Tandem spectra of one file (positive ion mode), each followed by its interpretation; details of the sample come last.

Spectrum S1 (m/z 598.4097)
- big peaks (over 20%): 59.0494 [C3H7O+]
- mid-size peaks (5 to 20%): 57.0338 [C3H5O+]; 67.0544 [C5H7+]; 81.0700 [C6H9+]; 86.0965 [C5H12N+]; 87.0442 [C4H7O2+]; 91.0543 [C7H7+]; 93.0700 [C7H9+]; 95.0856 [C7H11+]; 105.0700 [C8H9+]; 117.0912 [C6H13O2+]; 131.0703 [C6H11O3+]; 311.1391; 312.1429
Interpretation: Ion formula probably C36H56NO6+. Elutes at 3.1 min.

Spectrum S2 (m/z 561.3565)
- big peaks (over 20%): 59.0494 [C3H7O+]; 126.0220 [C2H8NO3S+]; 337.2526 [C16H37N2O3S+]; 462.2673 [C26H40NO4S+ (loss of C2H13NO3)]; 480.2776 [C26H42NO5S+ (loss of C2H11NO2)]
- mid-size peaks (5 to 20%): 57.0338 [C3H5O+]; 81.0699 [C6H9+]; 87.0441 [C4H7O2+]; 107.0856 [C8H11+]; 159.1170 [C12H15+]; 199.1479 [C15H19+]; 209.1328; 227.1432 [C16H19O+]; 319.2421 [C16H35N2O2S+]
Interpretation: Likely formula C28H49NO7S ([M+NH4]+, ion C28H53N2O7S+). Elutes at 3.3 min.
Ranked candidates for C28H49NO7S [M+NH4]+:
- 7% CCOC1CCC2(C)C(C1)CC(O)C1C2CC(O)C2(C)C(C(C)CCC(=O)NCCS(=O)(=O)O)CCC12 (in silico)
- 6% CCOC1CC2CC(O)CCC2(C)C2CC(O)C3(C)C(C(C)CCC(=O)NCCS(=O)(=O)O)CCC3C12 (in silico)
- 87% something else

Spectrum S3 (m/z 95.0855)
- big peaks (over 20%): 55.0546 [C4H7+ (loss of C3H4)]; 67.0544 [C5H7+ (loss of C2H4)]; 68.0496; 95.0855 [C7H11+ precursor]
- mid-size peaks (5 to 20%): 54.0342; 65.0387 [C5H5+ (loss of C2H6)]; 72.0279; 93.0700
- small peaks (up to 5%): 53.0390; 78.0344
Interpretation: The ion is C7H11+. A better scan would help confirm this. Elutes at 3.4 min.
Ranked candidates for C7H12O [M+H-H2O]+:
- 12% 2E,4Z-Heptadien-1-ol, CCC=CC=CCO
- 88% something else

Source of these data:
Organism or sample type: Mus musculus
Instrument: Q Exactive
Preparation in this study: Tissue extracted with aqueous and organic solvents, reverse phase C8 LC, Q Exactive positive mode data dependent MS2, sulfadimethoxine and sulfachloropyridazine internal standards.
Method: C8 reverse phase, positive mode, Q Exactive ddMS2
Treatment: uninfected control
Material: small intestine contents
Time: 12 days post infection
Data set: Mice GIMap Small-Intestine Positive
